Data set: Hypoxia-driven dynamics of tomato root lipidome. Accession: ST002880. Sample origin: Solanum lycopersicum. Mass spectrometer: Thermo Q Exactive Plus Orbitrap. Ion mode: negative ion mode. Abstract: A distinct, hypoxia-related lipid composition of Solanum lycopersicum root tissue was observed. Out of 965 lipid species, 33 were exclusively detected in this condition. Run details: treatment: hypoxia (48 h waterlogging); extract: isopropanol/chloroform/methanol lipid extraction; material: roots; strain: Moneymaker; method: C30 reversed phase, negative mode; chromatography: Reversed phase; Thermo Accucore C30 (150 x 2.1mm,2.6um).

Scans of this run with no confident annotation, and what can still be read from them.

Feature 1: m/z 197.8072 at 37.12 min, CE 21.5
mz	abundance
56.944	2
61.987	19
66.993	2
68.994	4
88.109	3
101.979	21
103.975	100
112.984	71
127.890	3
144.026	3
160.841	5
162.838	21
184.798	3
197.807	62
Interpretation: Likely inorganic or metal-containing ion. (p = 0.80) The spectrum may be mixed.

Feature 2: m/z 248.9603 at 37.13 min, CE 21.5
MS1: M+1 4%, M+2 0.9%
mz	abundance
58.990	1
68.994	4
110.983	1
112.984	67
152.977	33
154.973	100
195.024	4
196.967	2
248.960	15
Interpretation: Likely inorganic or metal-containing ion. (p = 0.80)

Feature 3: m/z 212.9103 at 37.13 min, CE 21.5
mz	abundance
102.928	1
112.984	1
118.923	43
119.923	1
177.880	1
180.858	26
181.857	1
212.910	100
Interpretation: Likely inorganic or metal-containing ion. (p = 0.80)

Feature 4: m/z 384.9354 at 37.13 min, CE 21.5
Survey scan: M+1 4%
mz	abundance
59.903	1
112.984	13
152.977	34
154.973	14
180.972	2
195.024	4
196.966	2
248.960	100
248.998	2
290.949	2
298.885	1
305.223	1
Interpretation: Likely inorganic or metal-containing ion. (p = 0.80)

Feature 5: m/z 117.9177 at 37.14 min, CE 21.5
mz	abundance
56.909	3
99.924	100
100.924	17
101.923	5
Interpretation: Likely inorganic or metal-containing ion. This scan alone may not settle the call. (p = 0.78) The spectrum may be mixed.

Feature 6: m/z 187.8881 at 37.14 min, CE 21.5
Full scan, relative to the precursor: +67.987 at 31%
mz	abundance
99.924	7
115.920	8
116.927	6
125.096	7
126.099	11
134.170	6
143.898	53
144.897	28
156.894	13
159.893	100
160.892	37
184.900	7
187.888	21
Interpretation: Likely inorganic or metal-containing ion. (p = 0.80)

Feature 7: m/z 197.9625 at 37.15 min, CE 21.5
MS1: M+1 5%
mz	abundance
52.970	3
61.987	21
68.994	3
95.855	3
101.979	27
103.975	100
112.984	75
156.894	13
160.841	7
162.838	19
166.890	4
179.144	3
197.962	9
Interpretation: Likely inorganic or metal-containing ion. (p = 0.80)

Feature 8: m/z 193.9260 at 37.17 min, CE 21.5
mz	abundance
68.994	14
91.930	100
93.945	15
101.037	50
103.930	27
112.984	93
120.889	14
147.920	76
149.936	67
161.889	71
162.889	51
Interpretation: Likely inorganic or metal-containing ion. (p = 0.80) The spectrum may be mixed.

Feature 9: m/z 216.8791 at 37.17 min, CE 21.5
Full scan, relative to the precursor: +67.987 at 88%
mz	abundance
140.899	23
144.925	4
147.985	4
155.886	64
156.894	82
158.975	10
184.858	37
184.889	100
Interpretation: Likely inorganic or metal-containing ion. (p = 0.80)

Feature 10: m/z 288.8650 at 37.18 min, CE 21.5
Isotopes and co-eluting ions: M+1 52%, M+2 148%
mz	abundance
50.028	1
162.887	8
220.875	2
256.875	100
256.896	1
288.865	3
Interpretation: Likely inorganic or metal-containing ion. (p = 0.65)

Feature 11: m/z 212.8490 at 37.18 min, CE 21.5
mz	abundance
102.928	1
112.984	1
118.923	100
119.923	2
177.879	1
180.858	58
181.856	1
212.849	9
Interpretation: Likely inorganic or metal-containing ion. (p = 0.80) The spectrum may be mixed.

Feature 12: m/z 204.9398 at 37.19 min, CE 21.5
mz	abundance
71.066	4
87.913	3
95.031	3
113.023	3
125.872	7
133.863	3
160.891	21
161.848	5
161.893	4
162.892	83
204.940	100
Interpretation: Likely inorganic or metal-containing ion. (p = 0.80)

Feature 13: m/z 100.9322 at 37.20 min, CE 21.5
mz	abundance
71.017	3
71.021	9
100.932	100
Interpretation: Likely inorganic or metal-containing ion. This scan alone may not settle the call. (p = 0.78)

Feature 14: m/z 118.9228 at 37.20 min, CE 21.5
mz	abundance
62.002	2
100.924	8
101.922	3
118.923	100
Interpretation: Likely inorganic or metal-containing ion. This scan alone may not settle the call. (p = 0.78) The spectrum may be mixed.

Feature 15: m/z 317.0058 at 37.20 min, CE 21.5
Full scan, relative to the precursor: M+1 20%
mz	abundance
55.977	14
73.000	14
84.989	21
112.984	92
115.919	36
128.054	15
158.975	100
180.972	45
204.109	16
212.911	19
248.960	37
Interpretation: Likely inorganic or metal-containing ion. (p = 0.80)

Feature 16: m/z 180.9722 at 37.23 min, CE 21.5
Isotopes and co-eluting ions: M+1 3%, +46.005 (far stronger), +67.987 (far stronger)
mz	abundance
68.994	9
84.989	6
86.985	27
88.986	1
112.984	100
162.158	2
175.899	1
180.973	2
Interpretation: Likely inorganic or metal-containing ion. (p = 0.80)

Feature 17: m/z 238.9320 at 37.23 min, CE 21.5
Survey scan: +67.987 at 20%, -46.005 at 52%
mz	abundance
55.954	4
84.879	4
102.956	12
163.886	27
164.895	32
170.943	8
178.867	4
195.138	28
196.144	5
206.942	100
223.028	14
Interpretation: Likely inorganic or metal-containing ion. (p = 0.80)

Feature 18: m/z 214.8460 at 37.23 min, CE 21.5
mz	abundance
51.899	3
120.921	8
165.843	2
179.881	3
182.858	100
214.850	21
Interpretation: Likely inorganic or metal-containing ion. This scan alone may not settle the call. (p = 0.78) The spectrum may be mixed.

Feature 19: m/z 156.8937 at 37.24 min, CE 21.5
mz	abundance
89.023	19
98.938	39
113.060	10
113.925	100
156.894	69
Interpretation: Likely inorganic or metal-containing ion. (p = 0.80) The spectrum may be mixed.

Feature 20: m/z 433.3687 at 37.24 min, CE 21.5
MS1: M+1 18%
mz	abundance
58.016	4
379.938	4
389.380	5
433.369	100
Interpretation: Tentative composition C28H49O3-.

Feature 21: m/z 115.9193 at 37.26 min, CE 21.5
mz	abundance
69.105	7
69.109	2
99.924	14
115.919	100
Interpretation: Likely inorganic or metal-containing ion. This scan alone may not settle the call. (p = 0.78)

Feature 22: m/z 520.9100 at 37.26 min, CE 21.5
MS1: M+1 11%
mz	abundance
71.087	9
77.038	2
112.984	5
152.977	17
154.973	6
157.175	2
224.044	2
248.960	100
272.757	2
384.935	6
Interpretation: Likely inorganic or metal-containing ion. (p = 0.80)

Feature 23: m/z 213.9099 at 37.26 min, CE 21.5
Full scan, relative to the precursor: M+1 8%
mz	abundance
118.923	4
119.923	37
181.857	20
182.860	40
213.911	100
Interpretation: Likely inorganic or metal-containing ion. (p = 0.80)

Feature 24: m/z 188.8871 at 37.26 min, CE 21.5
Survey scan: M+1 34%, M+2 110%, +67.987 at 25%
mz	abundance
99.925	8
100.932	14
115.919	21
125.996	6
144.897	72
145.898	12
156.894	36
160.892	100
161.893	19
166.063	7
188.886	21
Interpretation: Likely inorganic or metal-containing ion. (p = 0.80)

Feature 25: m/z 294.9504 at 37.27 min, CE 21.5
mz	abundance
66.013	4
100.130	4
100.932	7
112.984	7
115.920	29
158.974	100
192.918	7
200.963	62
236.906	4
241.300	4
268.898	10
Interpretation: Likely inorganic or metal-containing ion. (p = 0.80)

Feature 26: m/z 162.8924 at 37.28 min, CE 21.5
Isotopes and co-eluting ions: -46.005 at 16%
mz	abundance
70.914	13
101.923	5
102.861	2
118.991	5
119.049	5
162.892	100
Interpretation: Likely inorganic or metal-containing ion. (p = 0.65)

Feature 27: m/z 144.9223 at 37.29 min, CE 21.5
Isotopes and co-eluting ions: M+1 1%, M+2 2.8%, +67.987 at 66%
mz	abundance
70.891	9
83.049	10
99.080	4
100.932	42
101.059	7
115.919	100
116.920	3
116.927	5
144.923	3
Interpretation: Likely inorganic or metal-containing ion. (p = 0.80)

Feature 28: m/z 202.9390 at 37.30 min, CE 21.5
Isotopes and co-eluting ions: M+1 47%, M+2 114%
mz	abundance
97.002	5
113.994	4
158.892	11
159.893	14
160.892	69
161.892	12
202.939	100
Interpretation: Likely inorganic or metal-containing ion. (p = 0.80)

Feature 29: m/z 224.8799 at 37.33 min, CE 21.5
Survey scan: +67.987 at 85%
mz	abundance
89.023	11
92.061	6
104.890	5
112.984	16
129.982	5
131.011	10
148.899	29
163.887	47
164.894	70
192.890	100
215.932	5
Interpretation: Likely inorganic or metal-containing ion. (p = 0.80)
